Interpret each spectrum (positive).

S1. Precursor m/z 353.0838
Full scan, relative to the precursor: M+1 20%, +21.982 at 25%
m=134.0352 i=24 "C8H6O2+•"; m=135.0420 i=20; m=145.0290 i=27 "C9H5O2+"; m=151.0352 i=16; m=161.0216 i=19 "C9H5O3+ (C7H12O6 lost)"; m=161.0609 i=13; m=163.0384 i=100 "C9H7O3+ (C7H10O6 lost)"; m=179.0332 i=27 "C9H7O4+ (C7H10O5 lost)"; m=271.0543 i=15; m=353.0800 i=17
-> Likely formula C16H16O9 ([M+H]+, ion C16H17O9+). Observed at 3.7 min. CE 10.
Chance of each structure: Chlorogenoquinone (Not validated), O=C(C=CC1=CC(=O)C(=O)C=C1)OC1CC(O)(C(=O)O)CC(O)C1O as [M+H]+ 30% | O=C(C=Cc1ccc(O)c(O)c1)OC1(O)CC(O)(C(=O)O)CC(O)C1O as [M+H-H2O]+ 8% | O=C(C=Cc1ccc(O)c(O)c1)OC1CC(O)(C(=O)O)C2OC2C1O as [M+H]+ 4% | not listed 58%

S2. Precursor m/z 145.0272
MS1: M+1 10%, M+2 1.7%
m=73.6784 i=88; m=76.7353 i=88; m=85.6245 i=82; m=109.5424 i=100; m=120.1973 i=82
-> The ion is C9H5O2+. Possibly formed in the source. Much of the strong signal is not assigned to this ion. Observed at 3.7 min. CE 10.

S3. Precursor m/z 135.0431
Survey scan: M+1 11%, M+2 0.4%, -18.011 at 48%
m=64.5055 i=22; m=73.7303 i=27; m=89.0384 i=100 "C7H5+ (CH2O2 lost)"; m=118.2430 i=22; m=131.8135 i=24; m=135.0445 i=36 "C8H7O2+ precursor"
-> The ion is C8H7O2+. Possibly formed in the source. Observed at 3.7 min. CE 10.

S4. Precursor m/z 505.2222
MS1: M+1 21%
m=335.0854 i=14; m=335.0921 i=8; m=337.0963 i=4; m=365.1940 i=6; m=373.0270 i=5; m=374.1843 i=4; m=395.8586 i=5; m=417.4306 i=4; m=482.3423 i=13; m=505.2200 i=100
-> No formula scored well. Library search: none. Observed at 3.7 min. CE 10.

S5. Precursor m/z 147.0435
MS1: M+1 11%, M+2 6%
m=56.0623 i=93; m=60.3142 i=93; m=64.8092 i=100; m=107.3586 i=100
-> The ion is C9H7O2+. This scan alone may not settle the call. Much of the strong signal is not assigned to this ion. Observed at 3.7 min. CE 10.

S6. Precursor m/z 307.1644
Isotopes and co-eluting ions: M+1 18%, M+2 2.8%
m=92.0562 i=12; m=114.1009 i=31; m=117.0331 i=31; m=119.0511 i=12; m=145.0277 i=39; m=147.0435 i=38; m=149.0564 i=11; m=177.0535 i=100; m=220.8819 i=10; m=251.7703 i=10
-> Candidate ion formulas, none certain: C16H23N2O4+ (score 0.12, explains 43%). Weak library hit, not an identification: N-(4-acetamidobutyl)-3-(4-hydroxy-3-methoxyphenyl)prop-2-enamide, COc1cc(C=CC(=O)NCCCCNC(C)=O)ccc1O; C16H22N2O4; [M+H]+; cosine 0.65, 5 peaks. Observed at 3.8 min. CE 10.

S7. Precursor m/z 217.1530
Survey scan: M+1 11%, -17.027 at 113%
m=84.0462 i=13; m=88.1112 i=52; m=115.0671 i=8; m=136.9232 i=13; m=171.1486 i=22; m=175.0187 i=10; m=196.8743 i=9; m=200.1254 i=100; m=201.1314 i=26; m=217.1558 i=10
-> Ion formula probably C10H21N2O3+. This spectrum alone may not be enough to confirm it. Observed at 3.8 min. CE 10.

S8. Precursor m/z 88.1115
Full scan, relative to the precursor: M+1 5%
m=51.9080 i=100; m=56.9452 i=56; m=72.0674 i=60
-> The ion is C5H14N+. Much of the strong signal is not assigned to this ion. Observed at 3.8 min. CE 10.

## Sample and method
Acquired on: Waters SYNAPT G2-S
